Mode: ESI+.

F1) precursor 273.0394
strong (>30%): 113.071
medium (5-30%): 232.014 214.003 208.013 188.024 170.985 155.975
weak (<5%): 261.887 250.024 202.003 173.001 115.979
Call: Reads as iron adduct ion (FeC8H15N3O4+). Confidence 0.88. tR 734 s.

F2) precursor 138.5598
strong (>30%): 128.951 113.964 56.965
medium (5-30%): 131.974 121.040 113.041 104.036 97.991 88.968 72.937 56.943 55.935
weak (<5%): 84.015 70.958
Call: Likely inorganic or metal-containing ion. Confidence 0.80. tR 737 s.

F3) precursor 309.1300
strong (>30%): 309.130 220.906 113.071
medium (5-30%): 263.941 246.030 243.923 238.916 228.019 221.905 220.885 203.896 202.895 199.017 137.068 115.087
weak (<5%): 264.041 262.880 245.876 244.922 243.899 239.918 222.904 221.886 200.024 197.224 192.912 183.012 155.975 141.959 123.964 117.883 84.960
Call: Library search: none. Formula: undetermined. Fragments with one fitting formula: 115.087 C5H11N2O+, 113.071 C5H9N2O+. tR 734 s.

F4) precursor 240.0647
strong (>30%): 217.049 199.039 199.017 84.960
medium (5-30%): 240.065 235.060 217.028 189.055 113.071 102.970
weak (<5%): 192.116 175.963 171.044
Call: Reads as calcium adduct ion (CaC8H14N3O3+). Confidence 0.84. tR 738 s.

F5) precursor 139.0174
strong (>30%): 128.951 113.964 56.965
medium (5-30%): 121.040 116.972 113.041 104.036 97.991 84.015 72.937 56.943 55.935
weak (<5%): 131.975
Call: Likely inorganic or metal-containing ion. Confidence 0.80. tR 737 s.

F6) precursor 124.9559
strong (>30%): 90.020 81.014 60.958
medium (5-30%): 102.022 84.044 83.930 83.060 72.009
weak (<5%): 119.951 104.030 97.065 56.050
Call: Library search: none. Formula: undetermined. tR 735 s.

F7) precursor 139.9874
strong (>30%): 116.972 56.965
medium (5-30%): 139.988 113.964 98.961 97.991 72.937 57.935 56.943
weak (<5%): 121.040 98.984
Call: Likely inorganic or metal-containing ion. Confidence 0.80. tR 736 s.

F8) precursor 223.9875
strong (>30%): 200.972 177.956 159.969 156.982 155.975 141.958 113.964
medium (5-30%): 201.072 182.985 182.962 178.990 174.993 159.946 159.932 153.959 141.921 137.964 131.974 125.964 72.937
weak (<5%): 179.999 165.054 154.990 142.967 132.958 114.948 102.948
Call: Likely inorganic or metal-containing ion. Confidence 0.80. tR 736 s.

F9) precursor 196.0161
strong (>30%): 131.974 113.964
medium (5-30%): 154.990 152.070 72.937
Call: Reads as iron adduct ion (FeC6H10N3O+). Confidence 0.86. tR 738 s.

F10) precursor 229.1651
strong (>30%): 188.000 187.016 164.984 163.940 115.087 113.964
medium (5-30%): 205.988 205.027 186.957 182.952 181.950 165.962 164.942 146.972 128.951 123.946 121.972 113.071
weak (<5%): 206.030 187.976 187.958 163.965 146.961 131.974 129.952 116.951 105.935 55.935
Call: The ion is C10H21N4O2+. This scan alone may not settle the call. Much of the strong signal is not assigned to this ion. tR 737 s.

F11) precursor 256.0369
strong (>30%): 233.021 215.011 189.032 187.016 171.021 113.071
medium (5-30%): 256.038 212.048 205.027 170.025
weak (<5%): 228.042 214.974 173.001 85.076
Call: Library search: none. Formula: undetermined. Mass differences fit CO2 to 212.048. Fragments with one fitting formula: 113.071 C5H9N2O+. tR 735 s.

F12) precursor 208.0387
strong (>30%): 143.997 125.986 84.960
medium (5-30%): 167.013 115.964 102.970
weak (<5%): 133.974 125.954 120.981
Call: Reads as calcium adduct ion (CaC7H10N3O2+). Confidence 0.80. tR 736 s.

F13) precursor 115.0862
strong (>30%): 115.087 [C5H11N2O+ (precursor)]
medium (5-30%): 87.092 [C4H11N2+ (loss of CO)] 58.065 [C3H8N+ (loss of C2H3NO)]
weak (<5%): 56.050 [C3H6N+ (loss of C2H5NO)]
Call: [M+H]+ of C5H10N2O; best candidate, uncertain: 1,3-Dimethyl-2-imidazolidinone, CN1CCN(C)C1=O. Confidence 0.68. tR 737 s.
Chance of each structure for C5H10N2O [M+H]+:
  68% 1,3-Dimethyl-2-imidazolidinone, CN1CCN(C)C1=O
  7% 1-methylpiperazin-2-one, CN1CCNCC1=O
  25% something else

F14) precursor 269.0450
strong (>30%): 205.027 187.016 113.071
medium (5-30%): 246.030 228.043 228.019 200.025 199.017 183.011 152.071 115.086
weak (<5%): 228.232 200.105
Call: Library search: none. Formula: undetermined. Fragments with one fitting formula: 152.071 C8H10NO2+, 115.086 C5H11N2O+, 113.071 C5H9N2O+. tR 738 s.

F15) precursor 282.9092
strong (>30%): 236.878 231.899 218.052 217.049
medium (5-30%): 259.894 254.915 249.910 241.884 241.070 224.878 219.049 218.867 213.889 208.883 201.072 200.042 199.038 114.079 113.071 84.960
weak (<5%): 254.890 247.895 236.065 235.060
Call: Likely inorganic or metal-containing ion. Confidence 0.80. tR 737 s.

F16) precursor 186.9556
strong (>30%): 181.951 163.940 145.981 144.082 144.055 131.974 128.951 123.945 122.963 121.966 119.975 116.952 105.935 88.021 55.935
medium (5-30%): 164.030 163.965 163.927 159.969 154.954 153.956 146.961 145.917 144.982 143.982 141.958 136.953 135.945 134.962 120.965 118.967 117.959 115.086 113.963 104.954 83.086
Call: Likely inorganic or metal-containing ion. Confidence 0.80. tR 738 s.

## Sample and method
Study organism: Mammalia
Mass spectrometer: Q Exactive
Method: LC-MS/MS, Q Exactive, DDA
Study: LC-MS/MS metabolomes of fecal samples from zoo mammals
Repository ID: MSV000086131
